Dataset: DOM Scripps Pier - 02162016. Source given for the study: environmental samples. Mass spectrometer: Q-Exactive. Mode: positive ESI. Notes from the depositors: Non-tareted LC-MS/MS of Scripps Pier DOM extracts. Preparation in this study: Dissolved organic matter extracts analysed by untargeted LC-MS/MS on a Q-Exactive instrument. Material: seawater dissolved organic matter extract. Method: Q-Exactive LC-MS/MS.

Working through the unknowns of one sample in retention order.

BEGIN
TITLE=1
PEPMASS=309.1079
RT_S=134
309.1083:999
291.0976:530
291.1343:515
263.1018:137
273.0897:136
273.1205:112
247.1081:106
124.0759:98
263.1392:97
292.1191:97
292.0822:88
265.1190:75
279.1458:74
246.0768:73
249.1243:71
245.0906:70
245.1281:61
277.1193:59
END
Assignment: Likely formula C14H16N2O6 ([M+H]+, ion C14H17N2O6+).

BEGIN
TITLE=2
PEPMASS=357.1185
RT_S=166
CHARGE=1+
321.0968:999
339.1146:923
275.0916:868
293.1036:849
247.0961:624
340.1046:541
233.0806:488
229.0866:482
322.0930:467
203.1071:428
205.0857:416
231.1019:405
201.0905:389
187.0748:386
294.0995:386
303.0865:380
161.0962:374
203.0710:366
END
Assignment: Mass differences fit 2 H2O to 321.0968, 3 H2O to 303.0865, CH2O2 + H2O to 293.1036. No formula scored well. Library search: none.

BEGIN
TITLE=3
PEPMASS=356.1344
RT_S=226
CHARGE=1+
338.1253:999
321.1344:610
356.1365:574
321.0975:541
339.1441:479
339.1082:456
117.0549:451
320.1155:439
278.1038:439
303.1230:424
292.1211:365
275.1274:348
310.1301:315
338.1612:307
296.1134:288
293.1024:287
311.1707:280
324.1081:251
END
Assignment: Ion formula C16H22NO8+; adduct and structure open.

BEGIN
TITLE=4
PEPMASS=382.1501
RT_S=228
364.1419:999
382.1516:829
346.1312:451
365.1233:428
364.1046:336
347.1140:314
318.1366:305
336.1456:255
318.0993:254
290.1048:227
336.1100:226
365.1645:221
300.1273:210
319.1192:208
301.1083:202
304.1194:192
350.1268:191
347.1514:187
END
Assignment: Tentative composition C18H24NO8+. Another ion of the same compound would help confirm this.

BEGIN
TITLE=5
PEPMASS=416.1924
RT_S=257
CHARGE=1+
381.1176:999
363.1447:913 <C19H23O7+ loss of 2 H2O + NH3>
335.1123:743 <C17H19O7+ loss of C2H11NO2>
381.1563:726 <C19H25O8+ loss of H2O + NH3>
89.0600:662 <C4H9O2+>
353.1237:579 <C17H21O8+ loss of C2H9NO>
363.1070:572
317.1394:531 <C18H21O5+ loss of CH9NO4>
317.1024:459 <C17H17O6+ loss of C2H13NO3>
345.1339:427 <C19H21O6+ loss of H9NO3>
133.0862:406 <C6H13O3+>
335.1494:395 <C18H23O6+ loss of CH7NO3>
399.1203:383
289.1065:357 <C16H17O5+>
353.1610:327 <C18H25O7+ loss of CH5NO2>
307.1172:307 <C16H19O6+>
321.0980:304 <C16H17O7+ loss of C3H13NO2>
189.0916:300 <C12H13O2+>
END
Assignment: Likely formula C19H26O9 ([M+NH4]+, ion C19H30NO9+). Estimated probability 0.94.

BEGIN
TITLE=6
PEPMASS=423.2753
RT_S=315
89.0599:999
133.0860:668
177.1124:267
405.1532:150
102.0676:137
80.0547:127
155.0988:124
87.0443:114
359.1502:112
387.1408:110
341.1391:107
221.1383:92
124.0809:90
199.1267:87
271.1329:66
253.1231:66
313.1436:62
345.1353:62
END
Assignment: Fragments with one fitting formula: 133.0860 C6H13O3+, 89.0599 C4H9O2+, 87.0443 C4H7O2+. Ranked ion formulas (unconfirmed): C24H39O6+ (score 0.09, explains 48%). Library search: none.

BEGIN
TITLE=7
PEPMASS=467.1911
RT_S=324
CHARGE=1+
89.0599:999 <C4H9O2+>
133.0861:568 <C6H13O3+>
177.1127:228 <C8H17O4+>
447.3484:168
87.0441:163 <C4H7O2+>
403.1810:156
109.0652:150 <C7H9O+>
227.1072:148 <C15H15O2+>
80.0547:137
449.1912:137
431.1719:132 <C23H27O8+ loss of 2 H2O>
339.1595:131 <C21H23O4+>
367.1556:123 <C22H23O5+>
385.1657:122 <C22H25O6+ loss of CH6O4>
413.1585:117 <C23H25O7+ loss of 3 H2O>
102.0677:116
155.0994:109
119.0856:108 <C9H11+>
END
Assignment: Tentative composition C23H31O10+. Estimated probability 0.82.

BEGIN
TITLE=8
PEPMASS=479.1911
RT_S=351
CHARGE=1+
479.1902:999 <C24H31O10+ (precursor)>
461.1801:569 <C24H29O9+ loss of H2O>
415.1759:426 <C23H27O7+ loss of CH2O2 + H2O>
447.3480:380
109.0650:379 <C7H9O+>
119.0859:358 <C9H11+>
443.1694:349 <C24H27O8+ loss of 2 H2O>
107.0856:301 <C8H11+>
157.1015:290 <C12H13+>
159.0811:285 <C11H11O+>
83.0495:285 <C5H7O+>
133.1015:280 <C10H13+>
95.0494:277 <C6H7O+>
397.1648:275 <C23H25O6+ loss of CH6O4>
225.1285:272 <C16H17O+>
121.1013:266 <C9H13+>
355.1544:265 <C21H23O5+>
257.1172:264 <C16H17O3+>
END
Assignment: Likely formula C24H30O10 ([M+H]+, ion C24H31O10+). Estimated probability 0.83.

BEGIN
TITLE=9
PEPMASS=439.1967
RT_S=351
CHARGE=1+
357.1710:999 <C21H25O5+ loss of CH6O4>
375.1414:939
403.1806:859
421.1384:750
375.1803:722 <C21H27O6+ loss of CH2O2 + H2O>
283.1326:710
107.0855:653 <C8H11+>
421.1955:650
385.1654:636 <C22H25O6+ loss of 3 H2O>
311.1635:635 <C20H23O3+>
339.1611:630
357.1327:615 <C20H21O6+ loss of C2H10O3>
109.0649:608 <C7H9O+>
95.0493:603 <C6H7O+>
119.0857:599 <C9H11+>
171.1170:597 <C13H15+>
173.0964:597 <C12H13O+>
361.1654:590 <C20H25O6+ loss of C2H6O3>
END
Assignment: Tentative composition C22H31O9+. Likely class: Prenol lipids. Estimated probability 0.77.

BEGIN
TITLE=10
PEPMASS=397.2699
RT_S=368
397.2703:999 <C21H37N2O5+ (precursor)>
279.2430:628 <C17H31N2O+>
297.2534:349 <C17H33N2O2+>
379.1817:221
361.1664:187
315.1590:166
337.1638:158
379.2592:144 <C21H35N2O4+ loss of H2O>
333.1711:127
301.1432:125
343.1546:119
173.0963:115 <C12H13O+>
319.1184:106
333.1369:105
287.1638:100 <C18H23O3+>
379.1388:97
255.1391:87
157.1016:86 <C12H13+>
END
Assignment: Tentative composition C21H37N2O5+. Estimated probability 0.54.

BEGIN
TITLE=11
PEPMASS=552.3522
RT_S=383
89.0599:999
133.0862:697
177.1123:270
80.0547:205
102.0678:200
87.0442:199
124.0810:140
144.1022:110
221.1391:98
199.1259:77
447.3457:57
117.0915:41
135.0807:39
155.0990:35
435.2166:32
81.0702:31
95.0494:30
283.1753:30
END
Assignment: Fragments with one fitting formula: 144.1022 C7H14NO2+, 133.0862 C6H13O3+, 89.0599 C4H9O2+, 87.0442 C4H7O2+. Ranked ion formulas (unconfirmed): C30H50NO8+ (score 0.21, explains 75%). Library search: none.

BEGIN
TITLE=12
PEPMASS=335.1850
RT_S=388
317.1387:999
335.1857:974 <C19H27O5+ (precursor)>
317.1753:941 <C19H25O4+ loss of H2O>
289.1436:747 <C17H21O4+ loss of C2H6O>
271.1331:616 <C17H19O3+ loss of C2H8O2>
299.1640:599 <C19H23O3+ loss of 2 H2O>
229.1229:490 <C15H17O2+>
243.1384:466 <C16H19O2+ loss of C3H8O3>
271.1692:441 <C18H23O2+ loss of CH2O2 + H2O>
187.1123:404 <C13H15O+>
299.1277:368
289.1797:368 <C18H25O3+ loss of CH2O2>
275.1284:362 <C16H19O4+ loss of C3H8O>
215.1070:349 <C14H15O2+>
145.1014:336 <C11H13+>
201.1275:329 <C14H17O+>
257.1175:321 <C16H17O3+ loss of C3H10O2>
183.1172:308 <C14H15+>
END
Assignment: Ion formula C19H27O5+; adduct and structure open. Estimated probability 1.00.

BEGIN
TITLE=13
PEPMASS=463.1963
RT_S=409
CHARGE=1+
463.1967:999 <C24H31O9+ (precursor)>
445.1762:340
161.0968:316 <C11H13O+>
163.0762:287 <C10H11O2+>
95.0495:247 <C6H7O+>
109.0650:243 <C7H9O+>
135.0805:242 <C9H11O+>
93.0702:241 <C7H9+>
83.0496:236 <C5H7O+>
123.0807:236 <C8H11O+>
293.1543:227 <C20H21O2+>
119.0858:225 <C9H11+>
203.1070:202 <C13H15O2+>
105.0702:200 <C8H9+>
409.2029:199
353.1755:196 <C22H25O4+>
145.1018:191 <C11H13+>
165.0915:191 <C10H13O2+>
END
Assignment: Tentative composition C24H31O9+. Estimated probability 0.65.

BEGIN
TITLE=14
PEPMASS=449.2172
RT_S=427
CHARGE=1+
431.2089:999
121.1014:997 <C9H13+>
431.1655:930
119.0856:894 <C9H11+>
107.0855:831 <C8H11+>
83.0495:785 <C5H7O+>
93.0700:776 <C7H9+>
385.2019:765 <C23H29O5+ loss of CH2O2 + H2O>
199.1120:763 <C14H15O+>
403.2130:761 <C23H31O6+ loss of CH2O2>
413.1971:750 <C24H29O6+ loss of 2 H2O>
109.0650:719 <C7H9O+>
187.1120:713 <C13H15O+>
145.1017:682 <C11H13+>
147.0809:679 <C10H11O+>
135.0803:677 <C9H11O+>
125.0600:674 <C7H9O2+>
161.0964:672 <C11H13O+>
END
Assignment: Likely formula C24H32O8 ([M+H]+, ion C24H33O8+). Estimated probability 0.83.

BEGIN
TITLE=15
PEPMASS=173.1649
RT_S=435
173.1650:999 <C9H21N2O+ (precursor)>
130.1592:979 <C8H20N+ loss of HNCO>
150.0144:234
117.1024:191 <C5H13N2O+ loss of C4H8>
156.1385:138 <C9H18NO+ loss of NH3>
122.0193:115
132.0036:45
100.0759:45 <C5H10NO+ loss of C4H11N>
145.1014:35
131.0859:22
99.0033:18
130.0647:17
109.1014:17
95.0856:16
117.0698:15
146.0967:15
145.0886:15
81.0700:14
END
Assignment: Tentatively 1,1-dibutylurea, CCCCN(CCCC)C(N)=O (C9H20N2O, [M+H]+). Likely class: Organic carbonic acids and derivatives. Estimated probability 0.52.
Ranked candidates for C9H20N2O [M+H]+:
1,1-dibutylurea, CCCCN(CCCC)C(N)=O, p=52%
none of these, p=48%
